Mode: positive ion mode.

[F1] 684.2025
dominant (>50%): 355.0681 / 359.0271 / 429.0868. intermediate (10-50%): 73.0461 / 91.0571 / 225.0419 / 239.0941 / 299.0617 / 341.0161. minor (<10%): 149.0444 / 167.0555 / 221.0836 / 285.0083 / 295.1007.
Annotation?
Likely siloxane background ion.

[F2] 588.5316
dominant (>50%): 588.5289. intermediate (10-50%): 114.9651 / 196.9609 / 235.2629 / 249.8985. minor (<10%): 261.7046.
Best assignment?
Ion formula C36H71NNaO3+; adduct and structure open. Another ion of the same compound would help confirm this.

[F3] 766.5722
dominant (>50%): 361.2724 [C23H37O3+] / 389.3044 [C25H41O3+]. intermediate (10-50%): 84.9072 / 312.7130 / 351.4310.
Identity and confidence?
Ion formula probably C44H81NO7P+.

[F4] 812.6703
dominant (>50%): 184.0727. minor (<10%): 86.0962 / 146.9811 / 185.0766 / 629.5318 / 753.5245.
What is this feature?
Probably SM 42:3;O2, C47H91N2O6P, as [M+H]+. What was isolated is the M+1 isotope of that ion.

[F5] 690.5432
dominant (>50%): 327.2883 [C20H39O3+]. intermediate (10-50%): 299.2574 [C18H35O3+] / 364.2587 [C18H39NO4P+]. minor (<10%): 55.0390 / 67.8881 / 87.9069 / 108.1380 / 583.9030.
Which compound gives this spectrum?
A weak lead: PE O-33:1, C38H76NO7P, [M+H]+.

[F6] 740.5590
dominant (>50%): 349.2713 [C22H37O3+] / 363.2875 [C23H39O3+]. intermediate (10-50%): 57.0700 [C4H9+] / 193.2479 / 306.9068 / 378.2764 / 388.7883 / 392.2851 / 459.1289 / 515.6739 / 599.5338.
What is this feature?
Ion formula probably C42H79NO7P+.

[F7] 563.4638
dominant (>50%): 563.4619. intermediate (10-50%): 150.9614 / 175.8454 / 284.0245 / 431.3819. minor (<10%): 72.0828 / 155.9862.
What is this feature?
Ion formula C33H64NaO5+; adduct and structure open. Another ion of the same compound would help confirm this.

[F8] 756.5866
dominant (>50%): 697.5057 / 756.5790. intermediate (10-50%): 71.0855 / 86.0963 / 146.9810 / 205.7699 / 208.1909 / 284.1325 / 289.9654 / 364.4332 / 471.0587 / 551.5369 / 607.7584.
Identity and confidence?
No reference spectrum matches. No confident formula.

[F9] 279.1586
dominant (>50%): 149.0228 [C8H5O3+]. intermediate (10-50%): 57.0700 [C4H9+]. minor (<10%): 167.0331.
What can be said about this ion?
Tentatively Dibutyl phthalate, CCCCOC(=O)c1ccccc1C(=O)OCCCC or a related isomer (C16H22O4, [M+H]+).
Chance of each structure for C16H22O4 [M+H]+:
- Dibutyl phthalate, CCCCOC(=O)c1ccccc1C(=O)OCCCC, p=55%
- Diisobutyl phthalate, CC(C)COC(=O)c1ccccc1C(=O)OCC(C)C, p=11%
- none of these, p=34%

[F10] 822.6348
dominant (>50%): 184.0727 [C5H15NO4P+]. minor (<10%): 691.7391 / 713.0799 / 822.6239.
What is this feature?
Ion C48H89NO7P+, likely [M+H]+ of C48H88NO7P; structure open.

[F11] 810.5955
dominant (>50%): 146.9812 [C2H5NaO4P+] / 184.0727 / 627.5294 [C39H72NaO4+] / 751.5217 [C41H77NaO8P+ (C3H9N lost)] / 810.5954 [precursor]. intermediate (10-50%): 86.0961 [C5H12N+] / 605.5499 [C39H73O4+]. minor (<10%): 90.0620 / 90.0671 / 185.0768 / 441.0872 / 467.2548 / 788.6105 / 789.6331.
Which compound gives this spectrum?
Ion formula probably C44H86NNaO8P+. This scan alone may not settle the call.

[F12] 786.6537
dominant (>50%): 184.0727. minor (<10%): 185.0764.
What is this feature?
Probably SM 40:2;O2, C45H89N2O6P, as [M+H]+. What was isolated is the M+1 isotope of that ion.

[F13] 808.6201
dominant (>50%): 184.0727 [C5H15NO4P+]. intermediate (10-50%): 221.8411 / 348.9772 / 356.9169 / 588.3031 / 627.1069 / 691.9512 / 741.5911.
Identity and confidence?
Ion formula probably C47H87NO7P+.

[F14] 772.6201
dominant (>50%): 184.0728 [C5H15NO4P+]. minor (<10%): 772.6172 [precursor].
Identity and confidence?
Probably PC O-36:2, C44H86NO7P, as [M+H]+. This scan alone may not settle the call.

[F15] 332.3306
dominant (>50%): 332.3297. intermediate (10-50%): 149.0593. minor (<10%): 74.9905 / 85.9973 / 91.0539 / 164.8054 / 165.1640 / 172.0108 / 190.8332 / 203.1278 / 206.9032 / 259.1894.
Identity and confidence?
Ion formula probably C23H42N+. The call may need more than this one scan.

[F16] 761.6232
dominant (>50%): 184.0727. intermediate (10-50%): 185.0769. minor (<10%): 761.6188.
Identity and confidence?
Probably PC O-35:1, C43H86NO7P, as [M+H]+. What was isolated is the M+1 isotope of that ion.

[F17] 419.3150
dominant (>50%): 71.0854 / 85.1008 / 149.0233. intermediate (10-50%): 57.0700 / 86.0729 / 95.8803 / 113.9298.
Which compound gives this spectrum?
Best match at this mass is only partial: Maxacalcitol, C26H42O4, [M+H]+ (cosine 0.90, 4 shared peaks). Candidate ion formulas, none certain: C26H43O4+ 0.84. The first would be C26H42O4 as [M+H]+. Assuming C26H43O4+: assigned ions: 149.0233 C8H5O3+, 85.1008 C6H13+, 71.0854 C5H11+, 57.0700 C4H9+.

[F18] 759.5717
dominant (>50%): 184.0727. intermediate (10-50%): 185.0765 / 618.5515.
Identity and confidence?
Ion formula C42H81NO8P+; adduct and structure open. What was isolated is the M+1 isotope of that ion.

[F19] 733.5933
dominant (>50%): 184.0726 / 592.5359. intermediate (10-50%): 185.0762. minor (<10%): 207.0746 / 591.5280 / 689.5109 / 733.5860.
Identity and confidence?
Probably PC O-33:1, C41H82NO7P, as [M+H]+. What was isolated is the M+1 isotope of that ion.

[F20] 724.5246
dominant (>50%): 164.0078 [C2H8NNaO4P+] / 681.4785 [C37H71NaO7P+ (C2H5N lost)] / 724.5193 [precursor]. intermediate (10-50%): 160.9584 / 176.8271 / 192.1287 / 272.9623 / 418.7356 / 440.4818 [C29H62NO+] / 528.4125 [C28H60NNaO4P+].
What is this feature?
Probably PE O-34:2, C39H76NO7P, as [M+Na]+.

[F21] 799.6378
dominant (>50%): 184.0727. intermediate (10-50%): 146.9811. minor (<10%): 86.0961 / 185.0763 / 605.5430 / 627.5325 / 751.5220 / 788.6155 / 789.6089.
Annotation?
Probably PC O-38:3, C46H88NO7P, as [M+H]+. What was isolated is the M+1 isotope of that ion.

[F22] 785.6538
dominant (>50%): 184.0727 [C5H15NO4P+].
What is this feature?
Probably SM 40:2;O2, C45H89N2O6P, as [M+H]+.

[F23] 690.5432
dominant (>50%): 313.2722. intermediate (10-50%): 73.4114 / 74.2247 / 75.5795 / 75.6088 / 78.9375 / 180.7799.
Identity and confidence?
Ion formula C38H77NO7P+; adduct and structure open. Much of the strong signal is not assigned to this ion.

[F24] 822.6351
dominant (>50%): 184.0727 [C5H15NO4P+]. minor (<10%): 86.0960 / 822.6295 [precursor].
What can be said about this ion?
Ion C48H89NO7P+, likely [M+H]+ of C48H88NO7P; structure open.

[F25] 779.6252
dominant (>50%): 184.0726 [C5H15NO4P+]. intermediate (10-50%): 185.0757 / 186.0776 / 387.2875 [C25H39O3+] / 388.2919 / 393.2906 / 488.9871 / 779.6251 [precursor]. minor (<10%): 72.0235 / 95.0853 [C7H11+] / 212.8012 / 382.4558 / 392.2939 [C27H38NO+] / 740.0424.
What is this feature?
Ion formula probably C42H88N2O8P+.

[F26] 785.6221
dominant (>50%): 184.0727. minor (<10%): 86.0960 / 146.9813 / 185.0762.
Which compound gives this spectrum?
Ion formula probably C45H87NO7P+.

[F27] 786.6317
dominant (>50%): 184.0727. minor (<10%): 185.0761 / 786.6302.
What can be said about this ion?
Ion formula probably C45H87NO7P+.

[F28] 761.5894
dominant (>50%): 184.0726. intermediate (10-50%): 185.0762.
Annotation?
Probably PC 34:1, C42H82NO8P, as [M+H]+. What was isolated is the M+1 isotope of that ion.

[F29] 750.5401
dominant (>50%): 164.0078 [C2H8NNaO4P+] / 184.0731 / 707.4936 [C39H73NaO7P+ (C2H5N lost)]. intermediate (10-50%): 64.9286 / 90.9812 / 120.9658 / 152.0937 / 374.2259 / 399.3524 / 487.4409 / 509.5277 [C34H69O2+] / 645.1390.
Best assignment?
Ion formula probably C41H78NNaO7P+.

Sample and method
Sample origin: Homo sapiens
Mass spectrometer: Thermo Q Exactive Orbitrap
Extract: butanol-methanol 1:1
Genotype: empty vector control
Strain: CWR22res
Material: prostate cancer cells
This injection: chromatography: Reversed phase; Acquity CSH C18 (100 x 2.1mm, 1.7um); condition: CWR22res_EV
Data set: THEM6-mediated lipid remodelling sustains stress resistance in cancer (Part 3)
